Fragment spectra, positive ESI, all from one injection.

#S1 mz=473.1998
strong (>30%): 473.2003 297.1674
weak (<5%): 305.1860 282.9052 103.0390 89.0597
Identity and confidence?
The ion is C20H34NaO11+. This scan alone may not settle the call. CE 20.
Assigned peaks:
89.0597 C4H9O2+
103.0390 C4H7O3+
297.1674 C14H26NaO5+
473.2003 C20H34NaO11+ (precursor)

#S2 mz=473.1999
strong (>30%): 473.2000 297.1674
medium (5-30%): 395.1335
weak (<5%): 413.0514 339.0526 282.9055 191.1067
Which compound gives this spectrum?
Ion formula probably C20H34NaO11+. This scan alone may not settle the call. CE 20.
Assigned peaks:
191.1067 C12H15O2+
297.1674 C14H26NaO5+
473.2000 C20H34NaO11+ (precursor)

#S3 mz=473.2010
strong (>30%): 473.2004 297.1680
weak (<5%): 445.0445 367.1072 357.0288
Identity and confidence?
The ion is C20H34NaO11+. This scan alone may not settle the call. CE 20.
Assigned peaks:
297.1680 C14H26NaO5+
473.2004 C20H34NaO11+ (precursor)

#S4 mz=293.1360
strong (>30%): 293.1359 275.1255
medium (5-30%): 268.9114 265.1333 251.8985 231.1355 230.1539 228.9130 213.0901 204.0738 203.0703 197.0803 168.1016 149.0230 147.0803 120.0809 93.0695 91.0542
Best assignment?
Ion C14H22NaO5+, likely [M+Na]+ of C14H22O5; structure open. CE 25.
Assigned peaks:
91.0542 C7H7+
93.0695 C7H9+
147.0803 C10H11O+
149.0230 C8H5O3+
197.0803 C10H13O4+ loss of C4H9NaO
231.1355 C13H20NaO2+ loss of CH2O3
275.1255 C14H20NaO4+ loss of H2O
293.1359 C14H22NaO5+ (precursor)

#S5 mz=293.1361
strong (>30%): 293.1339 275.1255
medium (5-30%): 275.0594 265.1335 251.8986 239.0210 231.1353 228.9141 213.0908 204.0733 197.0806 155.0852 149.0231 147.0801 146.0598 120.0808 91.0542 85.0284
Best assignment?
Ion C14H22NaO5+, likely [M+Na]+ of C14H22O5; structure open. This scan alone may not settle the call. CE 25.
Assigned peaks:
85.0284 C4H5O2+
91.0542 C7H7+
147.0801 C10H11O+
149.0231 C8H5O3+
155.0852 C12H11+
197.0806 C10H13O4+ loss of C4H9NaO
231.1353 C13H20NaO2+ loss of CH2O3
275.1255 C14H20NaO4+ loss of H2O
293.1339 C14H22NaO5+ (precursor)

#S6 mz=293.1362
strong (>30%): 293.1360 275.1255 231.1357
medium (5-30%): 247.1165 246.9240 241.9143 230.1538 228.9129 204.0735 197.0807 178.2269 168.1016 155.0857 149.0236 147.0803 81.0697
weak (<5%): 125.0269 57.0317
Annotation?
Ion C14H22NaO5+, likely [M+Na]+ of C14H22O5; structure open. CE 25.
Assigned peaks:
81.0697 C6H9+
147.0803 C10H11O+
149.0236 C8H5O3+
155.0857 C12H11+
197.0807 C10H13O4+ loss of C4H9NaO
231.1357 C13H20NaO2+ loss of CH2O3
275.1255 C14H20NaO4+ loss of H2O
293.1360 C14H22NaO5+ (precursor)

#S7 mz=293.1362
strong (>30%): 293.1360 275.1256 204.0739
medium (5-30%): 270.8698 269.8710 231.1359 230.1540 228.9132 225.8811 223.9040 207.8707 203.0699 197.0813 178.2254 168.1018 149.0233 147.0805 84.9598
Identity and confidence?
Ion C14H22NaO5+, likely [M+Na]+ of C14H22O5; structure open. CE 25.
Assigned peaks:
147.0805 C10H11O+
149.0233 C8H5O3+
197.0813 C10H13O4+ loss of C4H9NaO
231.1359 C13H20NaO2+ loss of CH2O3
275.1256 C14H20NaO4+ loss of H2O
293.1360 C14H22NaO5+ (precursor)

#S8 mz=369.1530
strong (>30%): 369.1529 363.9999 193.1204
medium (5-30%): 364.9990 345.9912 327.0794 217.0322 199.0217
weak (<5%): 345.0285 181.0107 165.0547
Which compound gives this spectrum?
Ion formula probably C16H26NaO8+. This scan alone may not settle the call. CE 25.
Assigned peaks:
193.1204 C10H18NaO2+
199.0217 C6H8NaO6+
217.0322 C6H10NaO7+
369.1529 C16H26NaO8+ (precursor)

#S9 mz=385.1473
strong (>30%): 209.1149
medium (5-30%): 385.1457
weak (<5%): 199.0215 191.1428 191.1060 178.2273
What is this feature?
Ion C16H26NaO9+, likely [M+Na]+ of C16H26O9; structure open. This scan alone may not settle the call. CE 25.
Assigned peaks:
191.1060 C12H15O2+
191.1428 C13H19O+
209.1149 C10H18NaO3+
385.1457 C16H26NaO9+ (precursor)

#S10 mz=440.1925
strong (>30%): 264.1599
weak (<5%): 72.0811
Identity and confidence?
Ion C21H30NO9+, likely [M+H]+ of C21H29NO9; structure open. Likely class: Organooxygen compounds. CE 25.
Assigned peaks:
72.0811 C4H10N+
264.1599 C15H22NO3+

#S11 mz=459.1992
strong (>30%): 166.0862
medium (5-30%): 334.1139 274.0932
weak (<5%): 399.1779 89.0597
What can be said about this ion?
Ion formula probably C20H31N2O10+. This scan alone may not settle the call. CE 25.
Assigned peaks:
89.0597 C4H9O2+
166.0862 C9H12NO2+
274.0932 C11H16NO7+
334.1139 C13H20NO9+
399.1779 C18H27N2O8+ loss of C2H4O2

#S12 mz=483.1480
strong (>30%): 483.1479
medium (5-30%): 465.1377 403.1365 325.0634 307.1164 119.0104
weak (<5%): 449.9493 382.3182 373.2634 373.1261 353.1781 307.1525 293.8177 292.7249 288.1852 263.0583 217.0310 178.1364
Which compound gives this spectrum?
Ion C20H28NaO12+, likely [M+Na]+ of C20H28O12; structure open. This scan alone may not settle the call. CE 25.
Assigned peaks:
119.0104 C5H4NaO2+
178.1364 C12H18O+•
307.1164 C14H20NaO6+
307.1525 C15H24NaO5+
373.1261 C18H22NaO7+
403.1365 C19H24NaO8+ loss of CH4O4
465.1377 C20H26NaO11+ loss of H2O
483.1479 C20H28NaO12+ (precursor)

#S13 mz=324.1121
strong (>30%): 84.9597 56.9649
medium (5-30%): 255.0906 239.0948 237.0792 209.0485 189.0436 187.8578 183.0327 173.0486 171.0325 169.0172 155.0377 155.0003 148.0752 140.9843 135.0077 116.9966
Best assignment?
No confident match or formula. CE 60.

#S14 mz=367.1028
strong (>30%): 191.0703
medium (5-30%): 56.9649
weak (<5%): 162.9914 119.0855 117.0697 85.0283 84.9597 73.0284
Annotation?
Ion C17H19O9+, likely [M+H]+ of C17H18O9; structure open. CE 60.
Assigned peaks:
85.0283 C4H5O2+
117.0697 C9H9+
191.0703 C11H11O3+

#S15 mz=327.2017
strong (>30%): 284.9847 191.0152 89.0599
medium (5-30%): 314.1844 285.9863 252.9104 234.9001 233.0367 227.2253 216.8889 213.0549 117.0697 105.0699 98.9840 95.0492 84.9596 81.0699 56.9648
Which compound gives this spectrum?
[M+H]+ of C14H30O8; best candidate, uncertain: heptaethylene glycol, OCCOCCOCCOCCOCCOCCOCCO. Much of the strong signal is not assigned to this ion. CE 50.

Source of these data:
Organism listed for the study: Homo sapiens
Data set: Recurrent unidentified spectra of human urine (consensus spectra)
